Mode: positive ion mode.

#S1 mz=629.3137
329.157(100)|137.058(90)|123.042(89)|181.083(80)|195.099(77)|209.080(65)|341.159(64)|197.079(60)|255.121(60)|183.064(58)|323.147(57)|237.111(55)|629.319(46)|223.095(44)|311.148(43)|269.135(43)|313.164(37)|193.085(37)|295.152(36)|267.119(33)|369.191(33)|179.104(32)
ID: Tentative formulas, best first: C29H50NaO13+, score 0.11. RT = 591 s

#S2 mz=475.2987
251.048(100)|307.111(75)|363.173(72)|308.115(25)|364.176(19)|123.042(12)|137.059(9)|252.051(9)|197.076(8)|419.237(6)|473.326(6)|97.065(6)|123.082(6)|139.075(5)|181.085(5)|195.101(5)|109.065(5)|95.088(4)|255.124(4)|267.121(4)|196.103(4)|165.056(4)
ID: Likely formula C28H43O4P ([M+H]+, ion C28H44O4P+). Class: Organic phosphoric acids and derivatives. RT = 503 s.
Assigned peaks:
  m/z 419.237 C24H36O4P+ (C4H8 lost)
  m/z 363.173 C20H28O4P+ (C8H16 lost)
  m/z 307.111 C16H20O4P+ (C12H24 lost)
  m/z 109.065 C7H9O+
  m/z 97.065 C6H9O+
Ranked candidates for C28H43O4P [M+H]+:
  bis(2,4-ditert-butylphenyl) hydrogen phosphate, CC(C)(C)c1ccc(OP(=O)(O)Oc2ccc(C(C)(C)C)cc2C(C)(C)C)c(C(C)(C)C)c1: 0.30
  bis(2,6-ditert-butylphenyl) hydrogen phosphate, CC(C)(C)c1cccc(C(C)(C)C)c1OP(=O)(O)Oc1c(C(C)(C)C)cccc1C(C)(C)C: 0.07
  CC(C)(C)CC(C)(C)c1ccc(OP(=O)(O)Oc2ccc(C(C)(C)CC(C)(C)C)cc2)cc1: 0.04
  bis(3,5-ditert-butylphenyl) hydrogen phosphate, CC(C)(C)c1cc(OP(=O)(O)Oc2cc(C(C)(C)C)cc(C(C)(C)C)c2)cc(C(C)(C)C)c1: 0.03
  other: 0.56

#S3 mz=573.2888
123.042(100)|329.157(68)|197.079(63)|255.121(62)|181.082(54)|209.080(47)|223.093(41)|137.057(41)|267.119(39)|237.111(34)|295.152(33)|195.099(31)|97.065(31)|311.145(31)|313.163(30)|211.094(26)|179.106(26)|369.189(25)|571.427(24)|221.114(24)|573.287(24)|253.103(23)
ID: Tentative formulas, best first: C26H46NaO12+, score 0.11. RT = 566 s

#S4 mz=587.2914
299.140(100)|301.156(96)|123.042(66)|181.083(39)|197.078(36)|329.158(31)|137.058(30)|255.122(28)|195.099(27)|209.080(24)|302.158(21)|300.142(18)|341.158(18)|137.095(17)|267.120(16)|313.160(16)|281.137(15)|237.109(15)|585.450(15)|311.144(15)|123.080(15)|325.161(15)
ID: Best ion formula, uncertain: C33H39N4O6+. A better scan would help confirm this. RT = 560 s.
Assigned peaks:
  m/z 325.161 C24H21O+
  m/z 313.160 C23H21O+
  m/z 311.144 C23H19O+
  m/z 237.109 C8H17N2O6+
  m/z 209.080 C11H13O4+
  m/z 197.078 C5H13N2O6+
  m/z 195.099 C6H15N2O5+
  m/z 181.083 C5H13N2O5+
Ranked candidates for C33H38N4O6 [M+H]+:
  C=CC1=C(C)C(=O)NC1=Cc1[nH]c(Cc2[nH]c(CC3=NC(=O)C(CC)=C3C)c(C)c2CCC(=O)O)c(CCC(=O)O)c1C: 0.27
  other: 0.73

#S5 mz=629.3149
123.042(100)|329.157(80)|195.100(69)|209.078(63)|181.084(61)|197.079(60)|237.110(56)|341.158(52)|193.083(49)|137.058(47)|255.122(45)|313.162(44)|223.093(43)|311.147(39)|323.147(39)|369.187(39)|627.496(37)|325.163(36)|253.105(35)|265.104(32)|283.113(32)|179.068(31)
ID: Tentative formulas, best first: C29H50NaO13+, score 0.09. RT = 576 s

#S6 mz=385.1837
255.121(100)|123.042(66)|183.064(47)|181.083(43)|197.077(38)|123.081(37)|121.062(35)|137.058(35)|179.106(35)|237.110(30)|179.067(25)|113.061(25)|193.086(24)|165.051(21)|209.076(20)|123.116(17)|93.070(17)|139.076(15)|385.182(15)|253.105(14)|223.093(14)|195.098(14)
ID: Best ion formula, uncertain: C17H30NaO8+. RT = 574 s.
Assigned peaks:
  m/z 385.182 C17H30NaO8+ (precursor)
  m/z 253.105 C11H18NaO5+ (C6H12O3 lost)
  m/z 237.110 C11H18NaO4+ (C6H12O4 lost)
  m/z 223.093 C10H16NaO4+ (C7H14O4 lost)
  m/z 197.077 C8H14NaO4+ (C9H16O4 lost)
  m/z 195.098 C9H16NaO3+ (C8H14O5 lost)
  m/z 193.086 C11H13O3+ (C6H17NaO5 lost)
  m/z 181.083 C8H14NaO3+
  m/z 179.067 C8H12NaO3+
  m/z 165.051 C7H10NaO3+
  m/z 139.076 C8H11O2+
  m/z 137.058 C6H10NaO2+
  m/z 121.062 C6H10NaO+
  m/z 113.061 C6H9O2+
  m/z 93.070 C7H9+

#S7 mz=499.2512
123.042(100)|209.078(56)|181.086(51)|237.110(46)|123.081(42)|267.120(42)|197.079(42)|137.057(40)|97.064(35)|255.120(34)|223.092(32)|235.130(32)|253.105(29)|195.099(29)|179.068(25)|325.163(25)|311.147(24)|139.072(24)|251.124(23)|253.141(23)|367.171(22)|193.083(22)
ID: Tentative formulas, best first: C23H40NaO10+, score 0.11. RT = 556 s

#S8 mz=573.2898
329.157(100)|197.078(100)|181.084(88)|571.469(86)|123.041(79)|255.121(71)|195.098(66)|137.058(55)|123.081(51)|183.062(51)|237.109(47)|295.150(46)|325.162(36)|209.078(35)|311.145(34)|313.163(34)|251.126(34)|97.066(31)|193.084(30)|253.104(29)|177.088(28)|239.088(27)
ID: Tentative formulas, best first: C26H46NaO12+, score 0.11. RT = 586 s

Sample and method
Sample origin: Homo sapiens
Mass spectrometer: maXis
Preparation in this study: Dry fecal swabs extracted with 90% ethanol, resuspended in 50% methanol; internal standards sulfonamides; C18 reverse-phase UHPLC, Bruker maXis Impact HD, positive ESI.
Material: feces (swab extract)
Extract: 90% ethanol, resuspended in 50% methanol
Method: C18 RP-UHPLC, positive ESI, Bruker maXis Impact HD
Title: feeding study
Repository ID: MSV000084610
